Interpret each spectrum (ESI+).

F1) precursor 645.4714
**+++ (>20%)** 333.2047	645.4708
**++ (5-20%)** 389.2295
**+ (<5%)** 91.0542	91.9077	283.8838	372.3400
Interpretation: Ion formula probably C37H66NaO7+. A better scan would help confirm this. Confidence 0.82. Retention 854 s.
Annotated peaks: m/z 91.0542 C7H7+; m/z 333.2047 C18H30NaO4+; m/z 372.3400 C26H44O+•; m/z 389.2295 C21H34NaO5+; m/z 645.4708 C37H66NaO7+ (precursor)
Candidates for C37H66O7 [M+Na]+, with the chance of each: Bullatacin, CCCCCCCCCCC(O)C1CCC(C2CCC(C(O)CCCCCCCCCCC(O)CC3=CC(C)OC3=O)O2)O1: 12%; not listed: 88%

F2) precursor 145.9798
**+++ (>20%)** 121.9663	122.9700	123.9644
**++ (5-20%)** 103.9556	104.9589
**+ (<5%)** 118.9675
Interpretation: Likely inorganic or metal-containing ion. Confidence 0.80. Retention 844 s.

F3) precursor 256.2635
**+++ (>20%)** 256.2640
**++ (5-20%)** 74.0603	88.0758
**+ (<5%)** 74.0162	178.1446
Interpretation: Ion C16H34NO+, likely [M+H]+ of C16H33NO; structure open. Confidence 0.83. Retention 835 s.
Annotated peaks: m/z 74.0603 C3H8NO+; m/z 88.0758 C4H10NO+; m/z 256.2640 C16H34NO+ (precursor)
Candidates for C16H33NO [M+H]+, with the chance of each: Palmitamide, CCCCCCCCCCCCCCCC(N)=O: 9%; CCCCC(CCC)CC1CCN(CCO)CC1 (in silico): 6%; not listed: 85%

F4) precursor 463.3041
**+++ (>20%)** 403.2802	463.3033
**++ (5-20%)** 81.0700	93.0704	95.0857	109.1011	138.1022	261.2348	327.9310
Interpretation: Composition C25H44NaO6+; not identified further. Confidence 0.98. Retention 780 s.
Annotated peaks: m/z 81.0700 C6H9+; m/z 93.0704 C7H9+; m/z 95.0857 C7H11+; m/z 109.1011 C8H13+; m/z 463.3033 C25H44NaO6+ (precursor)

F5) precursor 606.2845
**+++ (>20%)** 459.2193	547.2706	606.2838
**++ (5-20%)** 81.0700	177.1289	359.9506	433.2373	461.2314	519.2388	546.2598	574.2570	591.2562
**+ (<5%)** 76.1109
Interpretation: Mass differences fit CH4O to 574.2570. Small ions: 81.0700 C6H9+. Retention 811 s.

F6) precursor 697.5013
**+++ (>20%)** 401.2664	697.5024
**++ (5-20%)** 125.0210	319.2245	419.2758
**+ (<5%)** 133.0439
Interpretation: Formula candidates: C41H70NaO7+ (score 0.18, explains 90%). Retention 903 s.

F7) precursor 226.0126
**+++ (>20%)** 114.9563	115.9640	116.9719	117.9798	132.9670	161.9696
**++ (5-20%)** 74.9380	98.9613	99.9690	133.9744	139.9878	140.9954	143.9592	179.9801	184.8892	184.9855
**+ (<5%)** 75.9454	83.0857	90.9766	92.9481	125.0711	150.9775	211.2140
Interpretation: Likely inorganic or metal-containing ion. Confidence 0.80. Retention 894 s.

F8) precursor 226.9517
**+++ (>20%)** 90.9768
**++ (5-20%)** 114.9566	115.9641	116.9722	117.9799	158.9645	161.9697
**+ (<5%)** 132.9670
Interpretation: Likely inorganic or metal-containing ion. Confidence 0.80. Retention 838 s.

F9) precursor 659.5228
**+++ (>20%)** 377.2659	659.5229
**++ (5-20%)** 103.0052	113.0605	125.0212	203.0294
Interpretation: Ion formula probably C39H72NaO6+. Confidence 0.87. Retention 847 s.
Annotated peaks: m/z 113.0605 C6H9O2+; m/z 125.0212 C4H6NaO3+; m/z 377.2659 C21H38NaO4+; m/z 659.5229 C39H72NaO6+ (precursor)

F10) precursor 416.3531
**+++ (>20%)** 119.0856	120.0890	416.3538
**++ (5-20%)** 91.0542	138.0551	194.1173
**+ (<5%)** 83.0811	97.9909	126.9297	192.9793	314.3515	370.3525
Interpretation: Ion formula probably C27H46NO2+. This spectrum alone may not be enough to confirm it. Confidence 0.65. Retention 824 s.
Annotated peaks: m/z 91.0542 C7H7+; m/z 119.0856 C9H11+; m/z 138.0551 C7H8NO2+; m/z 194.1173 C11H16NO2+; m/z 416.3538 C27H46NO2+ (precursor)

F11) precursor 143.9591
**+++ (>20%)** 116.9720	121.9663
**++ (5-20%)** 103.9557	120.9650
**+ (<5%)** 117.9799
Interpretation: Likely inorganic or metal-containing ion. Confidence 0.80. Retention 856 s.

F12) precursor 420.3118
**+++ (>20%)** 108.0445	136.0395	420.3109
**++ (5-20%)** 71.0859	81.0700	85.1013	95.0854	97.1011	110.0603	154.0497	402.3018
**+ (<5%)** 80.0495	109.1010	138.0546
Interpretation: [M+H]+ of C25H41NO4; a weak lead is 2-hydroxy-5-(octadecanoylamino)benzoic acid, CCCCCCCCCCCCCCCCCC(=O)Nc1ccc(O)c(C(=O)O)c1 or something close to it. Confidence 0.51. Retention 751 s.
Annotated peaks: m/z 71.0859 C5H11+; m/z 80.0495 C5H6N+; m/z 81.0700 C6H9+; m/z 85.1013 C6H13+; m/z 95.0854 C7H11+; m/z 97.1011 C7H13+; m/z 108.0445 C6H6NO+; m/z 110.0603 C6H8NO+; m/z 136.0395 C7H6NO2+; m/z 138.0546 C7H8NO2+; m/z 154.0497 C7H8NO3+; m/z 402.3018 C25H40NO3+; m/z 420.3109 C25H42NO4+ (precursor)
Candidates for C25H41NO4 [M+H]+, with the chance of each: 2-hydroxy-5-(octadecanoylamino)benzoic acid, CCCCCCCCCCCCCCCCCC(=O)Nc1ccc(O)c(C(=O)O)c1: 51%; not listed: 49%

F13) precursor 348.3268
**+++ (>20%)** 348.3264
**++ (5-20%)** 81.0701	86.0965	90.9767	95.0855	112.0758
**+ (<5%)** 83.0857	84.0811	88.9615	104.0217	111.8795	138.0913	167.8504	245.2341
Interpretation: Small ions: 138.0913 C8H12NO+, 112.0758 C6H10NO+, 95.0855 C7H11+, 86.0965 C5H12N+, 84.0811 C5H10N+, 83.0857 C6H11+, 81.0701 C6H9+. Retention 807 s.

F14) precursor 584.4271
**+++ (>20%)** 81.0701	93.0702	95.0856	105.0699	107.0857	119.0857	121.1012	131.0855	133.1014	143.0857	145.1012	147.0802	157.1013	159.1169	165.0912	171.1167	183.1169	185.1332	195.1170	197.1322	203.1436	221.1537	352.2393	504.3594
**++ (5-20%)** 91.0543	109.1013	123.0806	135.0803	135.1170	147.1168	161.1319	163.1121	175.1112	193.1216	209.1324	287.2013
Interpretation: Small ions: 171.1167 C13H15+, 165.0912 C10H13O2+, 163.1121 C11H15O+, 159.1169 C12H15+, 157.1013 C12H13+, 147.1168 C11H15+, 147.0802 C10H11O+, 145.1012 C11H13+, 143.0857 C11H11+, 135.1170 C10H15+, 135.0803 C9H11O+, 133.1014 C10H13+, 131.0855 C10H11+, 123.0806 C8H11O+, 119.0857 C9H11+, 109.1013 C8H13+, 107.0857 C8H11+, 105.0699 C8H9+, 95.0856 C7H11+, 93.0702 C7H9+, 91.0543 C7H7+, 81.0701 C6H9+. Retention 814 s.

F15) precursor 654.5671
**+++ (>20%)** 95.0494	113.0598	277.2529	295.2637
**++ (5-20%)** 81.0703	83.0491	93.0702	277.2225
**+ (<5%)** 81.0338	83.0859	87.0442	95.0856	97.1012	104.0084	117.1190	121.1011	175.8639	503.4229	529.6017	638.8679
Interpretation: Ion formula probably C39H76NO6+. This ion alone may not settle the call. Confidence 0.85. Retention 846 s.
Annotated peaks: m/z 81.0703 C6H9+; m/z 83.0491 C5H7O+; m/z 83.0859 C6H11+; m/z 87.0442 C4H7O2+; m/z 93.0702 C7H9+; m/z 95.0494 C6H7O+; m/z 95.0856 C7H11+; m/z 113.0598 C6H9O2+; m/z 277.2529 C19H33O+; m/z 295.2637 C19H35O2+

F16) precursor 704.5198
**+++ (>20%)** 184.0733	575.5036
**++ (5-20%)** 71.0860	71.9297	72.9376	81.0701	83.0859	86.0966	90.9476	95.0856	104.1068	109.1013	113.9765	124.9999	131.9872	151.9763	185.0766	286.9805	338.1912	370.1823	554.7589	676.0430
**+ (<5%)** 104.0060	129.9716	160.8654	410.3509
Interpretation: Small ions: 109.1013 C8H13+, 104.1068 C5H14NO+, 95.0856 C7H11+, 86.0966 C5H12N+, 83.0859 C6H11+, 81.0701 C6H9+, 71.0860 C5H11+. Retention 773 s.

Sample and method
Listed for the study as a whole: Homo sapiens, Solanum lycopersicum
MS platform: Q Exactive
Study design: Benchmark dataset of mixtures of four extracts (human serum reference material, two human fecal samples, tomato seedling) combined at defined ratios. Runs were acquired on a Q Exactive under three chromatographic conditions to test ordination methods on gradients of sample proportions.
Extract: 70/30 methanol/water, SPE
Method: C18-polar chromatography, positive mode, Q Exactive
Group: mixture percent fecal 1_fecal 2_tomato_serum: 50_0_50_0
Material: mixture of extracts
Data set: Gradient benchmark dataset for ordination methods (q-Orbitrap data only)
